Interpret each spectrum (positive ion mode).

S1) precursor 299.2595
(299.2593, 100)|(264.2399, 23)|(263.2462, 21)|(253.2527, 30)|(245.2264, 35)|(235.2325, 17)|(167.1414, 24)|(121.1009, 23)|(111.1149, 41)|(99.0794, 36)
Ion formula C18H35O3+; adduct and structure open. This scan alone may not settle the call. RT 333 s.

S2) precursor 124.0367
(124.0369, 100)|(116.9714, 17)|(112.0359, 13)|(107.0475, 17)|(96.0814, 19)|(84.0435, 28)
Ion formula probably C4H7NNaO2+. RT 462 s.

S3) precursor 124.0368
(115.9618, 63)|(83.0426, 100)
Ion formula probably C4H7NNaO2+. This scan alone may not settle the call. RT 472 s.

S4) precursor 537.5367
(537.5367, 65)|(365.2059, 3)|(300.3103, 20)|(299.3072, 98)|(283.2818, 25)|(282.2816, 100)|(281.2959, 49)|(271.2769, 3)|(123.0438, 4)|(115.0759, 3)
Ion formula C34H69N2O2+; adduct and structure open. Likely class: Fatty Acyls. This scan alone may not settle the call. Estimated probability 0.98. RT 447 s.
Assigned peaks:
  537.5367 = precursor
  299.3072 = C18H39N2O+
  281.2959 = C18H37N2+

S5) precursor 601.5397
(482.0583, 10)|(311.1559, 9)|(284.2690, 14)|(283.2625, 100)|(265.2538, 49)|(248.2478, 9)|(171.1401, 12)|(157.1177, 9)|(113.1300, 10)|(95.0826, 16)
Ion formula probably C36H73O6+. Estimated probability 0.80. RT 328 s.
Assigned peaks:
  283.2625 = C18H35O2+
  265.2538 = C18H33O+

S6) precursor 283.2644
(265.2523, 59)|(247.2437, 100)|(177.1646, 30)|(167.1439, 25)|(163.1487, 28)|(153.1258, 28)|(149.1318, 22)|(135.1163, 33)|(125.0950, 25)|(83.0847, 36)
Ion formula C18H35O2+; adduct and structure open. Possibly formed in the source. Estimated probability 1.00. RT 328 s.
Assigned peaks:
  265.2523 = C18H33O+ (loss of H2O)
  167.1439 = C11H19O+ (loss of C7H16O)
  149.1318 = C11H17+ (loss of C7H18O2)
  135.1163 = C10H15+ (loss of C8H20O2)
  125.0950 = C8H13O+ (loss of C10H22O)
  83.0847 = C6H11+

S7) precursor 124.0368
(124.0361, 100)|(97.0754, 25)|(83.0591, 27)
Ion formula probably C4H7NNaO2+. This scan alone may not settle the call. RT 433 s.

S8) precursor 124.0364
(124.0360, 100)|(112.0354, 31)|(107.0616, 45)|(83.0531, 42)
Ion formula probably C4H7NNaO2+. This scan alone may not settle the call. RT 486 s.

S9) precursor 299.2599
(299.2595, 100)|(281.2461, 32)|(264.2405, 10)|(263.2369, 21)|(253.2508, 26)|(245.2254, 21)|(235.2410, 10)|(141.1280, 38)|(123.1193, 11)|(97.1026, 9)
Ion formula C18H35O3+; adduct and structure open. This scan alone may not settle the call. Estimated probability 0.97. RT 340 s.
Assigned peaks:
  299.2595 = precursor
  281.2461 = C18H33O2+ (loss of H2O)
  263.2369 = C18H31O+ (loss of 2 H2O)
  253.2508 = C17H33O+ (loss of CH2O2)
  245.2254 = C18H29+ (loss of 3 H2O)
  235.2410 = C17H31+ (loss of CH2O2 + H2O)
  141.1280 = C9H17O+ (loss of C9H18O2)

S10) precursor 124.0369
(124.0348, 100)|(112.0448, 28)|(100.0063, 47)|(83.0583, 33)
Ion formula probably C4H7NNaO2+. This scan alone may not settle the call. RT 442 s.

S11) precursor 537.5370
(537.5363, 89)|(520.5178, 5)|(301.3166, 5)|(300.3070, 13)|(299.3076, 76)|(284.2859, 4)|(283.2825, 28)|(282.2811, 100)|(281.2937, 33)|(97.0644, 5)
Ion formula C34H69N2O2+; adduct and structure open. This scan alone may not settle the call. RT 446 s.

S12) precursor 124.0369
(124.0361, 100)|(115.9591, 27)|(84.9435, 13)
Ion formula probably C4H7NNaO2+. This scan alone may not settle the call. RT 399 s.

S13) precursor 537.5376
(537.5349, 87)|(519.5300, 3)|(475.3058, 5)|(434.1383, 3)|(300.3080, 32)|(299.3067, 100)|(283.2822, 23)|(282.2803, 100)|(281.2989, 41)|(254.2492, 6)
[M+H]+ of C34H68N2O2; a weak lead is N-[2-(hexadecanoylamino)ethyl]hexadecanamide, CCCCCCCCCCCCCCCC(=O)NCCNC(=O)CCCCCCCCCCCCCCC or something close to it. Likely class: Fatty Acyls. This scan alone may not settle the call. Estimated probability 0.60. RT 446 s.
Chance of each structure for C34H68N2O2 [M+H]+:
  N-[2-(hexadecanoylamino)ethyl]hexadecanamide, CCCCCCCCCCCCCCCC(=O)NCCNC(=O)CCCCCCCCCCCCCCC (0.60)
  none of these (0.40)
Assigned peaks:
  537.5349 = precursor
  299.3067 = C18H39N2O+
  282.2803 = C18H36NO+
  254.2492 = C16H32NO+

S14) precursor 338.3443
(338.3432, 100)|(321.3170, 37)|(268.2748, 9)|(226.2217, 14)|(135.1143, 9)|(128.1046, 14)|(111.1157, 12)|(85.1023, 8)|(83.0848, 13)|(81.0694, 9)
Ion formula C22H44NO+; adduct and structure open. This scan alone may not settle the call. RT 471 s.

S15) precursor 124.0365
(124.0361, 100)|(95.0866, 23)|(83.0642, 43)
Ion formula probably C4H7NNaO2+. This scan alone may not settle the call. RT 485 s.

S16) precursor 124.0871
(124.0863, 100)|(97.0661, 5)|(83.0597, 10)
Ion formula C6H10N3+; adduct and structure open. This scan alone may not settle the call. Estimated probability 0.98. RT 503 s.
Assigned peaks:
  124.0863 = precursor
  83.0597 = C4H7N2+ (loss of C2H3N)

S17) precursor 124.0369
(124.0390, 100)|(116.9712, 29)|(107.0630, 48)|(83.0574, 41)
Ion formula probably C4H7NNaO2+. This scan alone may not settle the call. RT 474 s.

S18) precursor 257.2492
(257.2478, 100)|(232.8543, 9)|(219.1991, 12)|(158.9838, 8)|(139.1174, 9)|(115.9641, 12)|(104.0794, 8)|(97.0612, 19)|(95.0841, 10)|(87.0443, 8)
Ion formula C16H33O2+; adduct and structure open. This scan alone may not settle the call. RT 410 s.

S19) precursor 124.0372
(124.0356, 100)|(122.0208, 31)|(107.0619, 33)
Ion formula probably C4H7NNaO2+. This scan alone may not settle the call. RT 457 s.

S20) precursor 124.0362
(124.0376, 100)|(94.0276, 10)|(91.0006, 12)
Ion formula probably C4H7NNaO2+. This scan alone may not settle the call. RT 408 s.

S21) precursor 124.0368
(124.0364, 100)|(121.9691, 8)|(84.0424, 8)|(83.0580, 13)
Ion formula probably C4H7NNaO2+. This scan alone may not settle the call. RT 476 s.

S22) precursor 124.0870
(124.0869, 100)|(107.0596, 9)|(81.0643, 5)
Ion C6H10N3+, likely [M+H]+ of C6H9N3; structure open. This scan alone may not settle the call. Estimated probability 0.90. RT 516 s.
Chance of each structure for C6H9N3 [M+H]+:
  2-amino-4,6-dimethylpyrimidine, Cc1cc(C)nc(N)n1 (0.29)
  3,3'-Iminobispropanenitrile, N#CCCNCCC#N (0.09)
  2,5-dimethylpyrimidin-4-amine, Cc1ncc(C)c(N)n1 (0.09)
  none of these (0.53)
Assigned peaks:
  124.0869 = precursor
  107.0596 = C6H7N2+ (loss of NH3)

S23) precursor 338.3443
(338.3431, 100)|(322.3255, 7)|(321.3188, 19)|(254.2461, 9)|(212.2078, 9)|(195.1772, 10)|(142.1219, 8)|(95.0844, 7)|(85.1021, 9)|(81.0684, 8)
Ion formula C22H44NO+; adduct and structure open. This scan alone may not settle the call. RT 470 s.

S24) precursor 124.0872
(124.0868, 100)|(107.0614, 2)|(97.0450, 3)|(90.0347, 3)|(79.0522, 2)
Ion C6H10N3+, likely [M+H]+ of C6H9N3; structure open. RT 510 s.

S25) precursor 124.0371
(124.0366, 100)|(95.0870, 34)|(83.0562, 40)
Ion formula probably C4H7NNaO2+. This scan alone may not settle the call. RT 431 s.

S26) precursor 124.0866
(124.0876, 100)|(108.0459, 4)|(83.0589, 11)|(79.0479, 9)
Ion formula probably C6H10N3+. This scan alone may not settle the call. RT 502 s.

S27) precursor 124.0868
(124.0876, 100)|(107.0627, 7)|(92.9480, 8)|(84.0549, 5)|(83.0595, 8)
Ion formula C6H10N3+; adduct and structure open. RT 496 s.

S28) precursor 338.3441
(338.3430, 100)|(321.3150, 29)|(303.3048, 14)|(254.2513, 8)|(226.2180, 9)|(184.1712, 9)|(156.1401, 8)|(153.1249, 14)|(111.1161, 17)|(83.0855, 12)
Ion formula probably C22H44NO+. RT 470 s.

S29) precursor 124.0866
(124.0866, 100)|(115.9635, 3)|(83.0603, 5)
Ion formula C6H10N3+; adduct and structure open. This scan alone may not settle the call. Estimated probability 0.90. RT 497 s.
Assigned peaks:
  124.0866 = precursor
  83.0603 = C4H7N2+ (loss of C2H3N)

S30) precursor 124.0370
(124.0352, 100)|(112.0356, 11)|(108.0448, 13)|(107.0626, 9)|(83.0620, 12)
Ion formula probably C4H7NNaO2+. This scan alone may not settle the call. RT 479 s.
